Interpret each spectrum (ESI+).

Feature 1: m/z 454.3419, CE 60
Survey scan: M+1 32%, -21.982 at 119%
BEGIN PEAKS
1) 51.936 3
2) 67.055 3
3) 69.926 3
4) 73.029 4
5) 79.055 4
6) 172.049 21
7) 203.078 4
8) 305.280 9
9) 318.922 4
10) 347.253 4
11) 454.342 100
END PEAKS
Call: Low-mass fragments fit 79.055 C6H7+, 73.029 C3H5O2+, 67.055 C5H7+. tR 11.8 min.

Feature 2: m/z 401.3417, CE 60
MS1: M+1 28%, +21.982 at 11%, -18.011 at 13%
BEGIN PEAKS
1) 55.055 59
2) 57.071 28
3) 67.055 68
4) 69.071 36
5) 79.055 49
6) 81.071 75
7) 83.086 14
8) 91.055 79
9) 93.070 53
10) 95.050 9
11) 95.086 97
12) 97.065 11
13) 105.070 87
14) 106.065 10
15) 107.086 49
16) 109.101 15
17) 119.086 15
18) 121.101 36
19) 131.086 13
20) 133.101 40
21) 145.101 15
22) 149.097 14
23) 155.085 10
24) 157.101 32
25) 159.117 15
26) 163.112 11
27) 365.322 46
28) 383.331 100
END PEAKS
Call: Composition C27H45O2+; not identified further. Likely class: Steroids and steroid derivatives. Confidence 1.00. tR 11.9 min.
Fragment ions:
  m/z 55.055 C4H7+
  m/z 57.071 C4H9+
  m/z 67.055 C5H7+
  m/z 69.071 C5H9+
  m/z 79.055 C6H7+
  m/z 81.071 C6H9+
  m/z 83.086 C6H11+
  m/z 91.055 C7H7+
  m/z 93.070 C7H9+
  m/z 95.050 C6H7O+
  m/z 95.086 C7H11+
  m/z 97.065 C6H9O+
  m/z 105.070 C8H9+
  m/z 107.086 C8H11+
  m/z 109.101 C8H13+
  m/z 119.086 C9H11+
  m/z 121.101 C9H13+
  m/z 131.086 C10H11+
  m/z 133.101 C10H13+
  m/z 145.101 C11H13+
  m/z 149.097 C10H13O+
  m/z 157.101 C12H13+
  m/z 159.117 C12H15+
  m/z 365.322 C27H41+ loss of 2 H2O
Candidates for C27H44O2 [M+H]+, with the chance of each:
  alfacalcidol, C=C1C(=CC=C2CCCC3(C)C2CCC3C(C)CCCC(C)C)CC(O)CC1O 20%
  Calcidiol, C=C1CCC(O)CC1=CC=C1CCCC2(C)C1CCC2C(C)CCCC(C)(C)O 9%
  C=C1C(=CC=C2CCCC3(C)C2CCC3C(C)CCCC(C)(C)O)CCCC1O 6%
  C=C1CC(O)C(O)CC1=CC=C1CCCC2(C)C1CCC2C(C)CCCC(C)C 6%
  none of these 59%

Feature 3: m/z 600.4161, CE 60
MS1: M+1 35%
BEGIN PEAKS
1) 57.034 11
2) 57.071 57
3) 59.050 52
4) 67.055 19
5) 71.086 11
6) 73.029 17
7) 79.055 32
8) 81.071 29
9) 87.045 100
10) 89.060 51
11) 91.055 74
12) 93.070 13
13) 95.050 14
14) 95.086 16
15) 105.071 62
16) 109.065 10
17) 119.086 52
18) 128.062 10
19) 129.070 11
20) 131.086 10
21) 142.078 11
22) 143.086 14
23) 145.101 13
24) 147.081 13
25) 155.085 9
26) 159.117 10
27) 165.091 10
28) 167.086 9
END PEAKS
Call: Low-mass fragments fit 143.086 C11H11+, 131.086 C10H11+, 119.086 C9H11+, 109.065 C7H9O+, 105.071 C8H9+, 95.086 C7H11+, 95.050 C6H7O+, 93.070 C7H9+, 91.055 C7H7+, 89.060 C4H9O2+, 87.045 C4H7O2+, 81.071 C6H9+, 79.055 C6H7+, 73.029 C3H5O2+, 71.086 C5H11+, 67.055 C5H7+, 57.034 C3H5O+. tR 11.9 min.

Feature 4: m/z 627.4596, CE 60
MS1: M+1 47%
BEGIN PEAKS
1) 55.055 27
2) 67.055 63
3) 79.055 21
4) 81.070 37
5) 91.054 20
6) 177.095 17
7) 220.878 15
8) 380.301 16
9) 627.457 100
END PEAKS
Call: Low-mass fragments fit 91.054 C7H7+, 81.070 C6H9+, 79.055 C6H7+, 67.055 C5H7+. tR 11.9 min.

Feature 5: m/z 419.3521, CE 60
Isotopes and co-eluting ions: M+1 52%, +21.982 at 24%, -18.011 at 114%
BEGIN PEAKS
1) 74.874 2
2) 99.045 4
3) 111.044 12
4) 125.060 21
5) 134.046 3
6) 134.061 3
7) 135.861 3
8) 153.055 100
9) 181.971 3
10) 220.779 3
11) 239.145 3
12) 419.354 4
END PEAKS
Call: Likely formula C27H46O3 ([M+H]+, ion C27H47O3+). Confidence 0.87. tR 12.0 min.
Fragment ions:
  m/z 111.044 C6H7O2+
  m/z 125.060 C7H9O2+
  m/z 153.055 C8H9O3+
  m/z 419.354 C27H47O3+ precursor
Candidates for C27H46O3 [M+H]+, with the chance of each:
  CCCCCCCCCCCCCCCCCCCCC1=CC(=O)C=C(OC)C1=O (in silico) 8%
  COc1c(O)cc(O)cc1CCC(C)CCCC(C)CCCC(C)CCC=C(C)C 4%
  none of these 88%

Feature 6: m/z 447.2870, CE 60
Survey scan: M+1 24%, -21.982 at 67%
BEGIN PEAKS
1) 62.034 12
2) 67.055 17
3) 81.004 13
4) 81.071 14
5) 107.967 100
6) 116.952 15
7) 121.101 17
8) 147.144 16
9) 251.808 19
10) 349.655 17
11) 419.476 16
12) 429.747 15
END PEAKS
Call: Low-mass fragments fit 121.101 C9H13+, 81.071 C6H9+, 67.055 C5H7+. tR 12.2 min.

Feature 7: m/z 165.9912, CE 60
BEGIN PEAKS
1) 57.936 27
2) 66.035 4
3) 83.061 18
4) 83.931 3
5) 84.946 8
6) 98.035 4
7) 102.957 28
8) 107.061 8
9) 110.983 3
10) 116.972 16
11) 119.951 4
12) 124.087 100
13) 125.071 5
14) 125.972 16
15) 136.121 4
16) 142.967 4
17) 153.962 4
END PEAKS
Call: No annotation. tR 12.3 min.

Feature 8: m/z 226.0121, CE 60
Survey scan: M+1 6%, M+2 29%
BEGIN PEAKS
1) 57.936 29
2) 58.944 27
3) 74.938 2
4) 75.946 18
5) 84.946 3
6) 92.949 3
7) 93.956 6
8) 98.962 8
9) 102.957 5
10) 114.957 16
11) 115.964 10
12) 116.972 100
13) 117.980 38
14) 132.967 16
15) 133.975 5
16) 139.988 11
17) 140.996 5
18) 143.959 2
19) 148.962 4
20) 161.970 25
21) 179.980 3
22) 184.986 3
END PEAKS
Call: Reads as inorganic or metal-containing ion. Confidence 0.80. tR 12.3 min.

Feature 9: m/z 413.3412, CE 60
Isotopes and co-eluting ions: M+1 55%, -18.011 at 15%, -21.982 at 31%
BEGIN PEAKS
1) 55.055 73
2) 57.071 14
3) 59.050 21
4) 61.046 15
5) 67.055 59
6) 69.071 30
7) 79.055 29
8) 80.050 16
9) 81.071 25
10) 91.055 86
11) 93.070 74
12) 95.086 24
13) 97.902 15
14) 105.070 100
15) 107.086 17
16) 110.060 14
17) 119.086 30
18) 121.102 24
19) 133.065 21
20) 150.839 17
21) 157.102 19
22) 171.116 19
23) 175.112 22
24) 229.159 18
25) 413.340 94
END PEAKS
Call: Low-mass fragments fit 157.102 C12H13+, 121.102 C9H13+, 119.086 C9H11+, 110.060 C6H8NO+, 107.086 C8H11+, 105.070 C8H9+, 95.086 C7H11+, 93.070 C7H9+, 91.055 C7H7+, 81.071 C6H9+, 80.050 C5H6N+, 79.055 C6H7+, 69.071 C5H9+, 67.055 C5H7+, 57.071 C4H9+. tR 12.3 min.

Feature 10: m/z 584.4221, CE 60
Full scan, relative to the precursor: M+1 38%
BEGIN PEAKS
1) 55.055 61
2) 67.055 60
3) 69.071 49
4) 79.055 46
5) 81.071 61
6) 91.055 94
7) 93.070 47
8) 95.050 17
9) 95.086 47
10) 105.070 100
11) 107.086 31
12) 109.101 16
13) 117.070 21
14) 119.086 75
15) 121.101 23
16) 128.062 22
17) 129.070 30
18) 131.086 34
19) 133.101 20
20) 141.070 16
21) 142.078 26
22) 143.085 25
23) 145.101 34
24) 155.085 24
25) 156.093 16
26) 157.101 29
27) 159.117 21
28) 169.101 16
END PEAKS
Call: Low-mass fragments fit 131.086 C10H11+, 121.101 C9H13+, 119.086 C9H11+, 117.070 C9H9+, 109.101 C8H13+, 107.086 C8H11+, 105.070 C8H9+, 95.086 C7H11+, 95.050 C6H7O+, 93.070 C7H9+, 91.055 C7H7+, 81.071 C6H9+, 79.055 C6H7+, 69.071 C5H9+, 67.055 C5H7+. tR 12.5 min.

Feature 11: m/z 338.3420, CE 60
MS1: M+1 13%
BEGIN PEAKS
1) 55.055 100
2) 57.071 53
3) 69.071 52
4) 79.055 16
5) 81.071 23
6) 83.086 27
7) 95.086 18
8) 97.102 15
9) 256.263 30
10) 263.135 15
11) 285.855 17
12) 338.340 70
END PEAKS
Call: Low-mass fragments fit 97.102 C7H13+, 95.086 C7H11+, 83.086 C6H11+, 81.071 C6H9+, 79.055 C6H7+. tR 12.8 min.

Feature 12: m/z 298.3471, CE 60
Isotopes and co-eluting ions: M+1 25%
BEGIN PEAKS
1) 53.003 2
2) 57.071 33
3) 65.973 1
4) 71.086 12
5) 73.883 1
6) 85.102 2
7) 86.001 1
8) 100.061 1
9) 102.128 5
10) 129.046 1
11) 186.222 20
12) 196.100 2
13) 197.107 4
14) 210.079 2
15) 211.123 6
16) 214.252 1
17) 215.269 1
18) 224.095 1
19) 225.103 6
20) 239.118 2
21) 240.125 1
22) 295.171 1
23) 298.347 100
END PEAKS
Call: Best ion formula, uncertain: C20H44N+. The call may need more than this one scan. Confidence 0.84. tR 12.8 min.
Fragment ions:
  m/z 57.071 C4H9+
  m/z 71.086 C5H11+
  m/z 85.102 C6H13+
  m/z 102.128 C6H16N+
  m/z 186.222 C12H28N+
  m/z 298.347 C20H44N+ precursor

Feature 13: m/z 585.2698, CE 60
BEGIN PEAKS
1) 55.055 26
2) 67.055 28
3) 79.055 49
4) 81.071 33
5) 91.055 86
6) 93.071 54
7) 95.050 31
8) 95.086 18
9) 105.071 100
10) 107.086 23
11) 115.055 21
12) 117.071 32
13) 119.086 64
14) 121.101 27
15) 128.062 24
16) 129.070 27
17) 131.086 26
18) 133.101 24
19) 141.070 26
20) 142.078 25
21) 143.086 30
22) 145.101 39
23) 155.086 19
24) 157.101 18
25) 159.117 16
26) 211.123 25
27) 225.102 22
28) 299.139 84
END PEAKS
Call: Low-mass fragments fit 159.117 C12H15+, 143.086 C11H11+, 141.070 C11H9+, 133.101 C10H13+, 131.086 C10H11+, 129.070 C10H9+, 121.101 C9H13+, 119.086 C9H11+, 117.071 C9H9+, 115.055 C9H7+, 107.086 C8H11+, 105.071 C8H9+, 95.086 C7H11+, 95.050 C6H7O+, 93.071 C7H9+, 91.055 C7H7+, 81.071 C6H9+, 79.055 C6H7+, 67.055 C5H7+. The spectrum may be mixed. tR 12.9 min.

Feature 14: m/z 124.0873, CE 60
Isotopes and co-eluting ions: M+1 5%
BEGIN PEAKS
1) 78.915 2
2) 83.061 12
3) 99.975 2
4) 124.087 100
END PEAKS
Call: Best ion formula, uncertain: C6H10N3+. Confidence 0.64. tR 12.9 min.
Fragment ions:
  m/z 83.061 C4H7N2+ loss of C2H3N
  m/z 124.087 C6H10N3+ precursor

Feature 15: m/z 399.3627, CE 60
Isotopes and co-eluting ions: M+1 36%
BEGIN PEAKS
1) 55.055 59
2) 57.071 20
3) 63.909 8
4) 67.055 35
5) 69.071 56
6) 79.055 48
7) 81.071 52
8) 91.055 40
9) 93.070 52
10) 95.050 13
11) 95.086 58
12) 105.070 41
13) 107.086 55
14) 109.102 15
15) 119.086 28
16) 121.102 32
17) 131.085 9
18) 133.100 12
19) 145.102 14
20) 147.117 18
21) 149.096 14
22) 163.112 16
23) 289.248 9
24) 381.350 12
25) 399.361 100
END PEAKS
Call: Low-mass fragments fit 145.102 C11H13+, 121.102 C9H13+, 119.086 C9H11+, 109.102 C8H13+, 107.086 C8H11+, 105.070 C8H9+, 95.086 C7H11+, 95.050 C6H7O+, 93.070 C7H9+, 91.055 C7H7+, 81.071 C6H9+, 79.055 C6H7+. tR 13.0 min.

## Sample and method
Instrument: Thermo Q Exactive Orbitrap
This injection: run type: pooled QC; chromatography: Reversed phase; ACQUITY UPLC HSS T3 (100 x 2.1mm, 1.8um); duration: 2 weeks; material: Feces
Project: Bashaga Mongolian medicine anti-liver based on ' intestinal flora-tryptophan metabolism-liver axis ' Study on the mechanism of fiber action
